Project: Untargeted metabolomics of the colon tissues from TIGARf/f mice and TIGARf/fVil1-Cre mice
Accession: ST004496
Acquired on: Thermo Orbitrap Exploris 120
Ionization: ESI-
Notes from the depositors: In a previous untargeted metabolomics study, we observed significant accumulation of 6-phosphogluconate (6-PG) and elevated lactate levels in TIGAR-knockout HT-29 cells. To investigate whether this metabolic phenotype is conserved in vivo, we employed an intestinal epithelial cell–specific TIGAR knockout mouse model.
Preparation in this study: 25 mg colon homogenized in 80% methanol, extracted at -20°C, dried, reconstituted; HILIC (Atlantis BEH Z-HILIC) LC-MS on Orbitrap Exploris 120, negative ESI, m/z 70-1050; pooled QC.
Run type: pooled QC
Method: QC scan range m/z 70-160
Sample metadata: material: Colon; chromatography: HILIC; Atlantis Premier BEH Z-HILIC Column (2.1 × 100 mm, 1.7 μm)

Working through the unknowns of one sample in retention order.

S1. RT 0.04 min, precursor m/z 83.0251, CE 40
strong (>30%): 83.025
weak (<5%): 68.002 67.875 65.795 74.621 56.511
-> The ion is C3H3N2O-. This scan alone may not settle the call.

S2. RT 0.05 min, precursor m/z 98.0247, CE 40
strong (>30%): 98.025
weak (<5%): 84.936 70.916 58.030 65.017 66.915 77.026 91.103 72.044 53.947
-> Best ion formula, uncertain: C4H4NO2-.

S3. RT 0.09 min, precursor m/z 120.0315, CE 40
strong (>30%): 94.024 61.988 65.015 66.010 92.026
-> Best ion formula, uncertain: C4H2N5-. Much of the strong signal is not assigned to this ion.

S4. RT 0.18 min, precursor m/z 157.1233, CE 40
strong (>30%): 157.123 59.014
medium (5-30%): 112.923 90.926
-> Ion C9H17O2-, likely [M-H]- of C9H18O2; structure open. The spectrum may be mixed.

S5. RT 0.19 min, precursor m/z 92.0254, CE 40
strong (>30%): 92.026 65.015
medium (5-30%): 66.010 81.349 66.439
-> Ion C4H2N3-, likely [M-H]- of C4H3N3; structure open.
Fragment ions: 92.026 C4H2N3- precursor | 65.015 C3HN2- loss of HCN

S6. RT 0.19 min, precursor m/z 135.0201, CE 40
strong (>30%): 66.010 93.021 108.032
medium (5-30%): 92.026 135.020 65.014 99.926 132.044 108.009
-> Best ion formula, uncertain: C6H3N2O2-. The spectrum may be mixed.

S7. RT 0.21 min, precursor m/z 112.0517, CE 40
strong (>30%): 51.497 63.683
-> The ion is C4H6N3O-. This scan alone may not settle the call. Much of the strong signal is not assigned to this ion.

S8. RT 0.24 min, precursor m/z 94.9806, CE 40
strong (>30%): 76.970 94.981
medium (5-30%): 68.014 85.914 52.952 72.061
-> Reads as inorganic or metal-containing ion.

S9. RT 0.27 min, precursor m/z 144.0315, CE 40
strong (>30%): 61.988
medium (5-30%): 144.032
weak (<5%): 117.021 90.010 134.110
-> Best ion formula, uncertain: C6H2N5-. Much of the strong signal is not assigned to this ion. The spectrum may be mixed.

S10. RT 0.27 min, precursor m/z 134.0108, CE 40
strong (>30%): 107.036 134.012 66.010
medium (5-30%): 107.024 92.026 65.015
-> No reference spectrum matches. No confident formula. The spectrum may be mixed.

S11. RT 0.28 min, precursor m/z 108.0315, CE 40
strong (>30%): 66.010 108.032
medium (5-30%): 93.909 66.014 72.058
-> Ion C3H2N5-, likely [M-H]- of C3H3N5; structure open.

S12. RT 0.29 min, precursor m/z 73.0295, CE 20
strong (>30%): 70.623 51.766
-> Best ion formula, uncertain: C3H5O2-. Possibly formed in the source. Much of the strong signal is not assigned to this ion.

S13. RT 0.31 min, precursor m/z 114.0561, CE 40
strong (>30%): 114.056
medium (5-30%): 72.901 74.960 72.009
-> Ion C5H8NO2-, likely [M-H]- of C5H9NO2; structure open.

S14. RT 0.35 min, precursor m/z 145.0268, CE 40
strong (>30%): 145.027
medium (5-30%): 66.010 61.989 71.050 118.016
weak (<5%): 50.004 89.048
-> The ion is C5HN6-.

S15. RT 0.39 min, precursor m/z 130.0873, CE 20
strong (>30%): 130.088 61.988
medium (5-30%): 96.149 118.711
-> Best ion formula, uncertain: C6H12NO2-. This scan alone may not settle the call.

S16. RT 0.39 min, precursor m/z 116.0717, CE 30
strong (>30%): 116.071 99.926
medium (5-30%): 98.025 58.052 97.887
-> Best ion formula, uncertain: C5H10NO2-. The spectrum may be mixed.

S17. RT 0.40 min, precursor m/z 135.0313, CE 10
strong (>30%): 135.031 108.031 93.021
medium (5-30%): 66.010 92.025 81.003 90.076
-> The ion is C5H3N4O-. The spectrum may be mixed.
Fragment ions: 135.031 C5H3N4O- precursor | 92.025 C4H2N3- loss of HNCO

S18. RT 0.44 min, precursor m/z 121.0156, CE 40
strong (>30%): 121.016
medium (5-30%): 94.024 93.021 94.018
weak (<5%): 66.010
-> Best ion formula, uncertain: C4HN4O-. The spectrum may be mixed.

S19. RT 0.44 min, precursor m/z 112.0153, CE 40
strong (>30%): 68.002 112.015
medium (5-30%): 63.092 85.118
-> Ion C3H2N3O2-, likely [M-H]- of C3H3N3O2; structure open. The spectrum may be mixed.
Fragment ions: 112.015 C3H2N3O2- precursor | 68.002 C2N2O-•
Candidates for C3H3N3O2 [M-H]-, with the chance of each: Nitroimidazole, O=[N+]([O-])c1ncc[nH]1 (0.26) | 5-nitro-1H-imidazole, O=[N+]([O-])c1cnc[nH]1 (0.03) | other (0.71)

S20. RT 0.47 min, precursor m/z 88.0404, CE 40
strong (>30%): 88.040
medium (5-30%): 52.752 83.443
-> Best ion formula, uncertain: C3H6NO2-. Possibly formed in the source.

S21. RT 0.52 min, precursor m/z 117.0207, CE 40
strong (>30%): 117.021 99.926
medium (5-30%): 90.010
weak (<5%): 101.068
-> Reads as inorganic or metal-containing ion. This scan alone may not settle the call. The spectrum may be mixed.

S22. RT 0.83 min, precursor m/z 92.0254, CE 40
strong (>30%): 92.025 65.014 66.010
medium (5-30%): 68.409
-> Ion C4H2N3-, likely [M-H]- of C4H3N3; structure open.
Fragment ions: 92.025 C4H2N3- precursor | 65.014 C3HN2- loss of HCN
